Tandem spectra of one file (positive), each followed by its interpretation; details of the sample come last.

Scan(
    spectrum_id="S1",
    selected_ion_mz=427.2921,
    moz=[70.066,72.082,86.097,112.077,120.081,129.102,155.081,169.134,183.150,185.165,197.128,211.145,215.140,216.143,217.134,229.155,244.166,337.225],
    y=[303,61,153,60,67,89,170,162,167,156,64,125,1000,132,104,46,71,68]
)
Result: C21H39N4O5+; most likely C21H38N4O5 as [M+H]+. No structure assigned. (p = 0.71). It comes off at 2.8 min.
Assigned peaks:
337.225 C17H29N4O3+ (C4H10O2 lost)
244.166 C11H22N3O3+
229.155 C11H21N2O3+
217.134 C13H17N2O+
215.140 C10H19N2O3+
211.145 C11H19N2O2+
197.128 C10H17N2O2+
185.165 C10H21N2O+
183.150 C10H19N2O+
169.134 C9H17N2O+
155.081 C7H11N2O2+
120.081 C8H10N+
86.097 C5H12N+
72.082 C4H10N+
70.066 C4H8N+

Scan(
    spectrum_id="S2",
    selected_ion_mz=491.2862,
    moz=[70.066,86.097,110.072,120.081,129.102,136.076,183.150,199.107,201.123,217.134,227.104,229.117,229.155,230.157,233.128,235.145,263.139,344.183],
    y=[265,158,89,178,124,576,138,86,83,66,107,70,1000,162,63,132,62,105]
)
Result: C25H39N4O6+; most likely C25H38N4O6 as [M+H]+. No structure assigned. (p = 0.85). It comes off at 2.9 min.
Assigned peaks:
344.183 C15H26N3O6+
263.139 C14H19N2O3+
235.145 C13H19N2O2+
233.128 C13H17N2O2+
229.155 C11H21N2O3+
227.104 C10H15N2O4+
217.134 C13H17N2O+
201.123 C9H17N2O3+
199.107 C9H15N2O3+
183.150 C10H19N2O+
136.076 C8H10NO+
120.081 C8H10N+
110.072 C5H8N3+
86.097 C5H12N+
70.066 C4H8N+
Candidates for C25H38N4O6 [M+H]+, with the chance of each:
tyrosyl-l-valyl-l-prolyl-l-leucine, CC(C)CC(NC(=O)C1CCCN1C(=O)C(NC(=O)C(N)Cc1ccc(O)cc1)C(C)C)C(=O)O, p=0.18
CCC(C)C(NC(=O)C1CCCN1C(=O)C(NC(=O)C(N)Cc1ccc(O)cc1)C(C)C)C(=O)O (in silico), p=0.03
not listed, p=0.79

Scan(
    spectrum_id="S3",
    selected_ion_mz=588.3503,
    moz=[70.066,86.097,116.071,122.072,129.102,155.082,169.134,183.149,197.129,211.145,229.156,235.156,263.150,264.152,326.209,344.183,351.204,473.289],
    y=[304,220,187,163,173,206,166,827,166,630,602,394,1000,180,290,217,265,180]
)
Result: Best ion formula, uncertain: C29H46N7O6+. (p = 0.72). It comes off at 2.9 min.
Assigned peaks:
351.204 C17H27N4O4+
235.156 C12H19N4O+
229.156 C11H21N2O3+
211.145 C11H19N2O2+
197.129 C10H17N2O2+
183.149 C10H19N2O+
169.134 C9H17N2O+
155.082 C7H11N2O2+
122.072 C6H8N3+
116.071 C5H10NO2+
86.097 C5H12N+
70.066 C4H8N+

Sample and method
Instrument: impact HD
Time: 48 h
Treatment: reference chemical compound mix
Material: culture medium
Extract: methanol-water (1:1)
Run type: medium control
Medium: diluted BHI
Setting: anaerobic
Dataset: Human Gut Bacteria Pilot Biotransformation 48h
